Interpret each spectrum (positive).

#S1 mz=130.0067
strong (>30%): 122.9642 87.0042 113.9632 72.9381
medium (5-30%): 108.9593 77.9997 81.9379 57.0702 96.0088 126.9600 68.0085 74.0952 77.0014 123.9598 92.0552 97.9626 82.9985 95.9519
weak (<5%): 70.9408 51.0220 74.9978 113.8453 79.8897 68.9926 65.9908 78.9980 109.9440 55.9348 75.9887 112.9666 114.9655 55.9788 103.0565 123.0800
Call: Probably not a sample metabolite as such: iron adduct ion, FeC4H10O+. (p = 0.97). Retention 1.4 min.

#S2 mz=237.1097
strong (>30%): 57.0700 [C4H9+ loss of C9H8O4] 111.0441 [C6H7O2+ loss of C7H10O2] 153.0558 181.0501 [C9H9O4+ loss of C4H8] 125.0600 [C7H9O2+ loss of C6H8O2]
medium (5-30%): 111.0807 [C7H11O+ loss of C6H6O3] 68.9985 55.0178 [C3H3O+ loss of C10H14O3] 71.0139 209.1184 [C12H17O3+ loss of CO] 137.0219 195.1017 [C11H15O3+ loss of C2H2O] 83.0487 [C5H7O+ loss of C8H10O3] 112.0490 152.9264 198.1843 212.0666 194.1183 109.0263 57.0337 [C3H5O+ loss of C10H12O3] 89.0602 [C4H9O2+ loss of C9H8O2] 237.1117 [C13H17O4+ precursor] 191.1099 150.9646 107.0850 [C8H11+ loss of C5H6O4] 139.0392 [C7H7O3+ loss of C6H10O] 135.0463 125.0242 [C6H5O3+ loss of C7H12O] 181.1232 [C11H17O2+ loss of C2O2] 128.9707 69.0324 181.1598 67.0544 [C5H7+ loss of C8H10O4] 109.0976 69.0707 [C5H9+ loss of C8H8O4] 209.1442
Call: Composition C13H17O4+; not identified further. This scan alone may not settle the call. (p = 0.95). Retention 1.4 min.

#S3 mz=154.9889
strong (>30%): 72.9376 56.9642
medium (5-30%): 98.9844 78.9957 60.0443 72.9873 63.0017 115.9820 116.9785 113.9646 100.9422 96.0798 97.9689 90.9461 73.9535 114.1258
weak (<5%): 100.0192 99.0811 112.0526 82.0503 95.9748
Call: Likely inorganic or metal-containing ion. (p = 0.80). Retention 1.4 min.

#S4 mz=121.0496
strong (>30%): 121.0508 [C5H5N4+ precursor] 94.0400 [C4H4N3+ loss of HCN]
medium (5-30%): 56.9647 67.0283 [C3H3N2+ loss of C2H2N2]
weak (<5%): 70.0124 68.0079 105.0721 77.0140 [C4HN2+ loss of CH4N2] 67.0534 84.9622 65.0365 82.9889 52.0194 105.0345 95.0430 62.9818 80.0491 68.0308 60.9870 94.0609 112.0531 107.0491
Call: Likely formula C5H4N4 ([M+H]+, ion C5H5N4+). This spectrum alone may not be enough to confirm it. (p = 0.70). Retention 1.2 min.
Ranked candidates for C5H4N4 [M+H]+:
  Purine, c1ncc2nc[nH]c2n1 (51%)
  not listed (49%)

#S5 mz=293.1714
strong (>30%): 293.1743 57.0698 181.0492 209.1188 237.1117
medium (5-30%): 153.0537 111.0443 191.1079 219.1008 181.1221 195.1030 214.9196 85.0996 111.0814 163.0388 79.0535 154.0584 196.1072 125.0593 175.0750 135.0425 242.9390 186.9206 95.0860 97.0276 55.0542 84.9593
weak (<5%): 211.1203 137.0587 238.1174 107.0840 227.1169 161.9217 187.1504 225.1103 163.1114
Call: Precursor loses C4H8 to 237.1117. Fragments with one fitting formula: 111.0443 C6H7O2+, 95.0860 C7H11+, 79.0535 C6H7+, 57.0698 C4H9+, 55.0542 C4H7+. Retention 1.7 min.

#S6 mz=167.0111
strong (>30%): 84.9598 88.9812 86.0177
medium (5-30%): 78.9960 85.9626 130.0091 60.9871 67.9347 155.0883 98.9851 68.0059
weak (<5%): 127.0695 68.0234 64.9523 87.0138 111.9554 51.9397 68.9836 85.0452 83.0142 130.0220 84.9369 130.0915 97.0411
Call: Likely inorganic or metal-containing ion. (p = 0.80). Retention 1.6 min.

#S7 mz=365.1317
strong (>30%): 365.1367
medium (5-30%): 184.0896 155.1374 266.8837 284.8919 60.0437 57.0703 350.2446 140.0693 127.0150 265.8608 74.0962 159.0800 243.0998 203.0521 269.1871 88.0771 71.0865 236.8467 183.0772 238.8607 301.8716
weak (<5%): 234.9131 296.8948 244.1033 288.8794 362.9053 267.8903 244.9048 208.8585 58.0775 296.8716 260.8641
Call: Fragments with one fitting formula: 74.0962 C4H12N+, 60.0437 C2H6NO+, 57.0703 C4H9+. Retention 1.6 min.

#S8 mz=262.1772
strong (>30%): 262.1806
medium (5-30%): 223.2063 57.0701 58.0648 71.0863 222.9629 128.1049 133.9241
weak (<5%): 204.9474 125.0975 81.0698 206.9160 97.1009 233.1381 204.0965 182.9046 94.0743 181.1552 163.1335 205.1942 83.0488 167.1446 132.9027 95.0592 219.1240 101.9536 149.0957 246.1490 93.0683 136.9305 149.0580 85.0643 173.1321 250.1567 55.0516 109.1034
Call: Ion formula probably C16H24NO2+. Retention 1.4 min.

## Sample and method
Organism: Streptomyces sp.
Study design: An endophytic Streptomyces strain from Citrus was cultured in two media and analysed by LC-MS for molecular networking. Culture broth (Meio) and mycelium (Micelio) extracts, some with XAD resin, were compared.
Preparation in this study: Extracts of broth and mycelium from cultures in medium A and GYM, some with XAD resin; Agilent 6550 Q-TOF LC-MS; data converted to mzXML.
Strain: CBMAI 2043
Medium: GYM
Material: mycelium
Title: Endophytic Streptomyces sp. CBMAI 2043
